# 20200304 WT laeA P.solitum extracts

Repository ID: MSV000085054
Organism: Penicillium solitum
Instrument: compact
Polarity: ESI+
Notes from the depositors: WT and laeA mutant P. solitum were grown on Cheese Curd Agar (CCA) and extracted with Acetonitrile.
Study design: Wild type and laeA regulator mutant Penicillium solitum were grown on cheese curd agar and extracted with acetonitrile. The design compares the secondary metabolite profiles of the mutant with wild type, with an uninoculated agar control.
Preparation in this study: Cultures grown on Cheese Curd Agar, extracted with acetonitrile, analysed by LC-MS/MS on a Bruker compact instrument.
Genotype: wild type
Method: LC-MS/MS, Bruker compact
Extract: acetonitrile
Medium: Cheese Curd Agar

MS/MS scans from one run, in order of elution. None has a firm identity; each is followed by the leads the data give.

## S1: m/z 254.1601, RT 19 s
strong (>30%): 195.113 [C10H15N2O2+] 167.117 [C9H15N2O+] 125.071 [C6H9N2O+] 98.060 [C5H8NO+]
medium (5-30%): 196.118 194.134 168.121 144.102 [C7H14NO2+] 122.097 [C8H12N+]
weak (<5%): 207.130 193.090 185.109 169.123 165.064 163.000 156.079 154.075 153.076 150.108 145.104 138.953 138.907 136.078 127.089 126.074 117.067 116.014 114.056 113.093 111.073 110.069 108.081 100.129 99.064 97.078 95.082
[M+H]+ of C11H19N5O2; a weak lead is Verpacamide A, NC(N)=NCCCC1NC(=O)C2CCCN2C1=O or something close to it. Class: Carboxylic acids and derivatives.
Ranked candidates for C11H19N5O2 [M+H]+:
  0.65 Verpacamide A, NC(N)=NCCCC1NC(=O)C2CCCN2C1=O
  0.35 not listed

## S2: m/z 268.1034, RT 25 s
strong (>30%): 136.062 [C5H6N5+] 110.071 [C5H8N3+]
medium (5-30%): 240.931 198.976 155.969 155.031 137.065 124.968 119.034
weak (<5%): 220.909 211.008 201.040 [C9H5N4O2+] 180.923 179.117 178.949 176.099 173.986 168.958 156.972 151.088 [C8H11N2O+] 148.085 140.968 136.102 128.949 126.046 122.998 120.088 117.063 113.036 [C4H5N2O2+] 112.101 111.067 [C4H7N4+] 110.091 106.989 102.088 100.930 95.022
[M+H]+ of C10H13N5O4; a weak lead is Adenosine, Nc1ncnc2c1ncn2C1OC(CO)C(O)C1O or something close to it.
Ranked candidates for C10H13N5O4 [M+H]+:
  0.19 Adenosine, Nc1ncnc2c1ncn2C1OC(CO)C(O)C1O
  0.81 not listed

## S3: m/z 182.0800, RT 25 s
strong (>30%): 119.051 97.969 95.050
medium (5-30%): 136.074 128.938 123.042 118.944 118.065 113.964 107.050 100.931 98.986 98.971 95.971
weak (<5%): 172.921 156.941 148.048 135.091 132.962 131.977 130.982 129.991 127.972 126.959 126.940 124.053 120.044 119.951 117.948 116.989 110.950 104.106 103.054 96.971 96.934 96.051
Ion formula C9H12NO3+; adduct and structure open. Some main peaks are unassigned, so the spectrum may be mixed.

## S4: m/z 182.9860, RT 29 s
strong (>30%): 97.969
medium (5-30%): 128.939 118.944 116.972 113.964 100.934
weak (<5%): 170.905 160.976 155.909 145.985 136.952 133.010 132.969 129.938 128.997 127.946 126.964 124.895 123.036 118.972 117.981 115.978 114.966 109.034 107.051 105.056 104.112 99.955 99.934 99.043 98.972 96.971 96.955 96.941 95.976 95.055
Reads as inorganic or metal-containing ion.

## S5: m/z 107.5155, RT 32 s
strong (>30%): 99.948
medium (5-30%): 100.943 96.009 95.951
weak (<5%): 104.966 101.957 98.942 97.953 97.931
Reads as inorganic or metal-containing ion.

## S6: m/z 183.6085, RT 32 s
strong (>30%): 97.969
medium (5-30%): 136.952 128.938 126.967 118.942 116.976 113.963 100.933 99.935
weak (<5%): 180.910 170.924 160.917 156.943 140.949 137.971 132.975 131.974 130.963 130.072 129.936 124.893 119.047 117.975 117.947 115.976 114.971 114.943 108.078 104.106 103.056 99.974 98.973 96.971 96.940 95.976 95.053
Reads as inorganic or metal-containing ion.

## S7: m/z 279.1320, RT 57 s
strong (>30%): 136.077 [C8H10NO+] 119.049 [C8H7O+] 116.071 [C5H10NO2+]
medium (5-30%): 264.138 242.856 234.114 [C13H16NO3+] 221.101 221.005 213.896 202.943 201.049 188.923 181.970 170.916 166.973 161.007 155.999 151.858 149.025 147.018 141.007 140.984 140.083 137.080 137.006 129.096 118.064 [C8H8N+] 117.071 117.054 [C5H9O3+] 105.070 [C8H9+] 95.086 [C7H11+]
weak (<5%): 216.918 186.933 162.873 141.102 [C7H13N2O+] 138.916
[M+H]+ of C14H18N2O4; a weak lead is tyrosyl-proline, NC(Cc1ccc(O)cc1)C(=O)N1CCCC1C(=O)O or something close to it. Class: Carboxylic acids and derivatives.
Ranked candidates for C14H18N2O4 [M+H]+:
  0.15 tyrosyl-proline, NC(Cc1ccc(O)cc1)C(=O)N1CCCC1C(=O)O
  0.85 not listed

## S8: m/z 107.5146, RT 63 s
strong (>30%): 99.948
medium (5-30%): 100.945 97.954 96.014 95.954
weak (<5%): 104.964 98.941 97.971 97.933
Reads as inorganic or metal-containing ion.

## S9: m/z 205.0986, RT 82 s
strong (>30%): 143.073 132.080 [C9H10N+] 130.065 [C9H8N+] 118.065 [C8H8N+]
medium (5-30%): 170.913 170.061 [C11H8NO+] 147.065 146.059 [C9H8NO+] 145.085 144.079 142.062 133.082 119.072 117.056 116.051 [C8H6N+] 115.055 [C9H7+] 105.072 [C8H9+]
weak (<5%): 193.924 180.893 172.904 165.018 163.106 159.088 155.057 149.064 144.975 140.956 132.049 131.073 120.068 119.967 118.931 116.962 115.972 103.072 103.054
Ion C11H13N2O2+, likely [M+H]+ of C11H12N2O2; structure open. Class: Indoles and derivatives.
Ranked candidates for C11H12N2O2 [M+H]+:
  0.15 Tryptophan, NC(Cc1c[nH]c2ccccc12)C(=O)O
  0.85 not listed

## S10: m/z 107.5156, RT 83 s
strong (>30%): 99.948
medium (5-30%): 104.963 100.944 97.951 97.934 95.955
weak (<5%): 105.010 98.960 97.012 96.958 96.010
Reads as inorganic or metal-containing ion.

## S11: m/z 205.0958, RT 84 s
strong (>30%): 143.073 118.065 [C8H8N+]
medium (5-30%): 159.095 155.058 146.061 [C9H8NO+] 144.081 [C10H10N+] 142.066 [C10H8N+] 133.094 132.081 [C9H10N+] 130.063 [C9H8N+] 119.070 117.069 [C9H9+] 117.055 115.055 [C9H7+]
weak (<5%): 195.880 190.868 182.910 170.059 [C11H8NO+] 147.078 145.064 141.097 140.049 131.967 131.071 128.050 127.057 122.966 116.958 116.067 113.964 112.969 112.108 103.078 103.050 [C3H7N2O2+] 100.914 97.980
[M+H]+ of C11H12N2O2; best candidate, uncertain: Tryptophan, NC(Cc1c[nH]c2ccccc12)C(=O)O. Class: Indoles and derivatives.
Ranked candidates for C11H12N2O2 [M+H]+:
  0.68 Tryptophan, NC(Cc1c[nH]c2ccccc12)C(=O)O
  0.32 not listed

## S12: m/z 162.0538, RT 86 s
strong (>30%): 162.053 [C9H8NO2+ (precursor)] 116.050 [C8H6N+] 106.064 [C7H8N+]
medium (5-30%): 146.979 144.101 144.051 135.003 134.065 133.051 131.071 129.049 126.956 125.964 124.899 118.942 117.059 116.969 115.053 114.995 112.940 110.939 108.954 107.067 107.047 105.034 [C7H5O+] 104.945 104.048 101.951 98.959 95.048 [C6H7O+]
Ion C9H8NO2+, likely [M+H]+ of C9H7NO2; structure open.
Ranked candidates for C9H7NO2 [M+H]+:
  0.19 Jineol, Oc1cnc2c(O)cccc2c1
  0.06 4,6-Dihydroxyquinoline, O=c1cc[nH]c2ccc(O)cc12
  0.04 3,4-dihydroxyquinoline, Oc1cnc2ccccc2c1O
  0.71 not listed

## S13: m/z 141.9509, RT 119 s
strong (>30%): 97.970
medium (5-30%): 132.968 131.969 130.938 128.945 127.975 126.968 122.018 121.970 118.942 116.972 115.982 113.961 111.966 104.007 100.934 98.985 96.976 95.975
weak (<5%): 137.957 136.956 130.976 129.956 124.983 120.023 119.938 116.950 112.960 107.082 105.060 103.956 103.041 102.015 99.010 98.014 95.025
Reads as inorganic or metal-containing ion.

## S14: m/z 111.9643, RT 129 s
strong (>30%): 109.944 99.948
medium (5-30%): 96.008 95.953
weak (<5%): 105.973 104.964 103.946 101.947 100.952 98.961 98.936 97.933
Reads as inorganic or metal-containing ion.

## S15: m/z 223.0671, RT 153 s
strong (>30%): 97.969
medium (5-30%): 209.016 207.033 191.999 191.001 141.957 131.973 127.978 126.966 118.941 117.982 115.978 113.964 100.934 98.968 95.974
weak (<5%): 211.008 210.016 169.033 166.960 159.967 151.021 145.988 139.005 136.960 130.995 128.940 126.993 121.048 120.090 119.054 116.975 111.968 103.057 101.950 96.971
Reads as iron adduct ion (FeC10H17NO+).

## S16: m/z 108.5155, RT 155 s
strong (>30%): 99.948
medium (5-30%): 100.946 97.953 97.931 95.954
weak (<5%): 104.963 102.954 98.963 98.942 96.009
Reads as inorganic or metal-containing ion.
